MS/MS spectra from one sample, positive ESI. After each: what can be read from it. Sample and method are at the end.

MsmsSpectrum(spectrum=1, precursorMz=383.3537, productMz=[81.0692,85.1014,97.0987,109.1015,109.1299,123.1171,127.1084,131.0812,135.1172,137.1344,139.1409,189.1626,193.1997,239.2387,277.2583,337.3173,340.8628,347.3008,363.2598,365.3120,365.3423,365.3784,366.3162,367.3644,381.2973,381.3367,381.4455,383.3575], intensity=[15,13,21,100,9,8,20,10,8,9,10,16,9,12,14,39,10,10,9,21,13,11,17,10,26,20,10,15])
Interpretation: Ion formula C24H47O3+; adduct and structure open. This scan alone may not settle the call. Observed at 7.6 min.

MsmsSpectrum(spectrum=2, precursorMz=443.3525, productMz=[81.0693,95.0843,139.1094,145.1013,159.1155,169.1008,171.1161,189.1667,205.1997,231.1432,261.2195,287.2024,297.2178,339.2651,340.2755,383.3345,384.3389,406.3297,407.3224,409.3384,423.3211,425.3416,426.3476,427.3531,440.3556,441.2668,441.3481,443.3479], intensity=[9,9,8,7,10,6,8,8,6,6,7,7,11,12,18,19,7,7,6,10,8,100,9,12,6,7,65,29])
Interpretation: Ion formula C29H47O3+; adduct and structure open. Observed at 7.7 min.

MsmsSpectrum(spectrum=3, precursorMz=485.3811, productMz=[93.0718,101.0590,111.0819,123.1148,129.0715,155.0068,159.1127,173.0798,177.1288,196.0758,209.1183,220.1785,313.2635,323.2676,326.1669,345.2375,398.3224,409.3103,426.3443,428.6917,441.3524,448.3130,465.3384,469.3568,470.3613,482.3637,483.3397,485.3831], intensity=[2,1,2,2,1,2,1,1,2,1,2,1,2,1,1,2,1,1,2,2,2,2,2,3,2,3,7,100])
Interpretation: Tentative composition C26H54NaO6+. This scan alone may not settle the call. Observed at 7.8 min.

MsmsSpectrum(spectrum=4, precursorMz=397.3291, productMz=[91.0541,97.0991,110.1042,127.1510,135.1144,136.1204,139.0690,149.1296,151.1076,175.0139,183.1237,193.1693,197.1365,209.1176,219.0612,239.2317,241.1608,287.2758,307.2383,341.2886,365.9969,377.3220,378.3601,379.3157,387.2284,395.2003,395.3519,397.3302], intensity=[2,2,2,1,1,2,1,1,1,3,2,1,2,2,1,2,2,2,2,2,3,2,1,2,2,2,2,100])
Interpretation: Tentative composition C22H46NaO4+. Another ion of the same compound would help confirm this. Observed at 7.8 min.

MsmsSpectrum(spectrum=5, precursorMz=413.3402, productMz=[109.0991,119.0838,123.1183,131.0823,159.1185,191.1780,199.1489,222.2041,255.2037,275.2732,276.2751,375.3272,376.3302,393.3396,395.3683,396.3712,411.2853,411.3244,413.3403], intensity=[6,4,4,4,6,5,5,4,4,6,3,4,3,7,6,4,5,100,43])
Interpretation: Ion formula C28H45O2+; adduct and structure open. This scan alone may not settle the call. Observed at 7.8 min.

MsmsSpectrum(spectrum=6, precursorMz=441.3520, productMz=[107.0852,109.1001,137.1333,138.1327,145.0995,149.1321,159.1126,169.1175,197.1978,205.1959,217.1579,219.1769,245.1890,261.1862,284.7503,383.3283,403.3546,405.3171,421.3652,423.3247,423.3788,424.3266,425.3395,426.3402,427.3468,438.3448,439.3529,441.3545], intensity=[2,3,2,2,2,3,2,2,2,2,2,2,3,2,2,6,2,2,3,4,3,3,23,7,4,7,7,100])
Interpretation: By mass alone: 159.1126 C7H15N2O2+, 149.1321 C11H17+, 107.0852 C8H11+. No confident formula. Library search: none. Observed at 7.8 min.

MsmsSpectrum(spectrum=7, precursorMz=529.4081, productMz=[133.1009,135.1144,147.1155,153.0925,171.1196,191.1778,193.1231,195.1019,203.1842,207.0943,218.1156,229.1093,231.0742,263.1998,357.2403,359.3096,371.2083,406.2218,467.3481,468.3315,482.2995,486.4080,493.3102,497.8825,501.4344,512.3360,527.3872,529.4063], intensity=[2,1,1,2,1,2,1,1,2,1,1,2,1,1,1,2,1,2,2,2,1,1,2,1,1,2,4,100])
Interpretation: Tentative composition C28H58NaO7+. Another ion of the same compound would help confirm this. Observed at 7.7 min.

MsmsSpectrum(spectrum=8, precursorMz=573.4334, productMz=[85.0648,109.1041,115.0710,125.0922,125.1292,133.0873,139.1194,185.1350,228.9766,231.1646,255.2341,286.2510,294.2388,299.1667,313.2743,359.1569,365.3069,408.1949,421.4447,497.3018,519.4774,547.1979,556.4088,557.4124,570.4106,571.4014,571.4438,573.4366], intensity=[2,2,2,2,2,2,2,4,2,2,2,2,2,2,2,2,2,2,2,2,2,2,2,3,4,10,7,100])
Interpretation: By mass alone: 85.0648 C5H9O+. No confident formula. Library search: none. Observed at 7.7 min.

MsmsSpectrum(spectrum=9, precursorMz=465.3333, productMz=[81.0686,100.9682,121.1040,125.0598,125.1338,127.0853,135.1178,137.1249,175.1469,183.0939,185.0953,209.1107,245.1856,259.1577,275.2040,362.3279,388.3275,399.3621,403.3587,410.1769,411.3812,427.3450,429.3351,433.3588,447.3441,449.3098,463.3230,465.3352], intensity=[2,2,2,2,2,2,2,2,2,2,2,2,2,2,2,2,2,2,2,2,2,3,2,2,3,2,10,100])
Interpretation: Ion formula C29H46NaO3+; adduct and structure open. Another ion of the same compound would help confirm this. Observed at 7.7 min.

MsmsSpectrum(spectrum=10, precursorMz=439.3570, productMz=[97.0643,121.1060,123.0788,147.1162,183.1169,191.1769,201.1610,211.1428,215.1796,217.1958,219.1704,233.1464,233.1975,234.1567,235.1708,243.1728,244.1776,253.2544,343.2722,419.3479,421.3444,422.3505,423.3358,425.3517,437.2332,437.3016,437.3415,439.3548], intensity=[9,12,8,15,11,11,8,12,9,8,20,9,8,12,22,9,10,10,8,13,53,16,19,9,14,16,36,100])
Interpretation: Ion formula C30H47O2+; adduct and structure open. Observed at 7.7 min.

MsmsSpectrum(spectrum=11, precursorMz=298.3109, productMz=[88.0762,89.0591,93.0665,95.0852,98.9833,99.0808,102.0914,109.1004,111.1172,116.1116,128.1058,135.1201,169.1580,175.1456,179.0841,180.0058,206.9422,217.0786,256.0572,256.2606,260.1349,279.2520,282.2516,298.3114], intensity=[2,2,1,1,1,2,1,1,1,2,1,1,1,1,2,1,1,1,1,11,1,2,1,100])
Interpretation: Likely formula C19H39NO ([M+H]+, ion C19H40NO+). Observed at 7.8 min.

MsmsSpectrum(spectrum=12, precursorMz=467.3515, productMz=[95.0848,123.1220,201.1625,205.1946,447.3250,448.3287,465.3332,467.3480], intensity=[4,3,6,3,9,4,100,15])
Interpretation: Tentative composition C31H47O3+. This scan alone may not settle the call. Observed at 7.7 min.

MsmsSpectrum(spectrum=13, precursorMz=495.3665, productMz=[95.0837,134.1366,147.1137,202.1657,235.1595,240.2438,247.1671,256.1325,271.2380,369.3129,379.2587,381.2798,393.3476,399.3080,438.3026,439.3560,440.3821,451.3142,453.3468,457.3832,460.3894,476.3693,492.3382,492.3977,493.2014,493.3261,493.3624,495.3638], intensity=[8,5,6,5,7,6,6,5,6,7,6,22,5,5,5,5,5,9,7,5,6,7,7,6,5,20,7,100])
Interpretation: Tentative composition C27H52NaO6+. Another ion of the same compound would help confirm this. Observed at 7.7 min.

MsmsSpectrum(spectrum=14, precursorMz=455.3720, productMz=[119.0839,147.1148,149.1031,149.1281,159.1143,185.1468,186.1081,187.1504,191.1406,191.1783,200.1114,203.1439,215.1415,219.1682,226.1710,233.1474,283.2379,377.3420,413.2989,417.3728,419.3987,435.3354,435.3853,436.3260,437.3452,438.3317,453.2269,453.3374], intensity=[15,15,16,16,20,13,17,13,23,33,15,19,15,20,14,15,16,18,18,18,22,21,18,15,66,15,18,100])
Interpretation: By mass alone: 149.1281 C6H17N2O2+. No confident formula. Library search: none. Observed at 7.7 min.

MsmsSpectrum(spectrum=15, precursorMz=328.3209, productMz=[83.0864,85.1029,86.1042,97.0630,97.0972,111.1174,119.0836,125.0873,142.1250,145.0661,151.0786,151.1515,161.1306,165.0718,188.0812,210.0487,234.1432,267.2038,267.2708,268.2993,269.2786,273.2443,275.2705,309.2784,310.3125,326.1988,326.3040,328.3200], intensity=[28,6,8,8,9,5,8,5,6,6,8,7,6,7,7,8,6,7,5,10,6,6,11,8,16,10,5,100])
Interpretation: Ion formula C20H42NO2+; adduct and structure open. Observed at 7.7 min.

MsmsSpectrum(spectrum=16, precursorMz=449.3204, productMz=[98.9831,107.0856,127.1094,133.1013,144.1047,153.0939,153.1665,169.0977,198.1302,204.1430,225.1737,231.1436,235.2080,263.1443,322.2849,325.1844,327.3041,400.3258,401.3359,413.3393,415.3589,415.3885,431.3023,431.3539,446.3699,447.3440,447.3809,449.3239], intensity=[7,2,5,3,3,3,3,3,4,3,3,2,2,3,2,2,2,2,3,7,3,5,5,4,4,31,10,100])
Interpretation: By mass alone: 133.1013 C10H13+, 107.0856 C8H11+. No confident formula. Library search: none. Observed at 7.6 min.

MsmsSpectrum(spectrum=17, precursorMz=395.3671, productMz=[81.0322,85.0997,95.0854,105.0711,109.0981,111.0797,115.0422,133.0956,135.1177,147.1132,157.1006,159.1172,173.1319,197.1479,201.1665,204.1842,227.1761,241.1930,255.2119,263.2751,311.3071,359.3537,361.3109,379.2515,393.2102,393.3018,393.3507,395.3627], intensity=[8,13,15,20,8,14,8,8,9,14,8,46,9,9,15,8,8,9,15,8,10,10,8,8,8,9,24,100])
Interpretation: By mass alone: 173.1319 C13H17+, 159.1172 C12H15+, 157.1006 C12H13+, 95.0854 C7H11+. No confident formula. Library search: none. Observed at 7.7 min.

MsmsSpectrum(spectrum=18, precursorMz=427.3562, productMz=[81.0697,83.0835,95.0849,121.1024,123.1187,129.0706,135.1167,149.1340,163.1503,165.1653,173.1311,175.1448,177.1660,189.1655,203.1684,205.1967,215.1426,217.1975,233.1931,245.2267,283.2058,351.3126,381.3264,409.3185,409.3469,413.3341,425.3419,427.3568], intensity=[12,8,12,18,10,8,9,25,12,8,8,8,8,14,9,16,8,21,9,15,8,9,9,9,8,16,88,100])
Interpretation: Ion formula C29H47O2+; adduct and structure open. Observed at 7.8 min.

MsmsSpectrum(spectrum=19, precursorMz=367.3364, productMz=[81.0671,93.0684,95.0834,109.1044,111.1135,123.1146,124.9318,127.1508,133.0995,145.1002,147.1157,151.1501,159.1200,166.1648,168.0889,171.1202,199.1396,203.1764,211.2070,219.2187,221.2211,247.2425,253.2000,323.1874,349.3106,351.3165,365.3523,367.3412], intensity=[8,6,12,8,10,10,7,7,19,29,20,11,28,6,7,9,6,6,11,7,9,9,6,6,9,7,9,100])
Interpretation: By mass alone: 145.1002 C11H13+. No confident formula. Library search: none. Observed at 7.8 min.
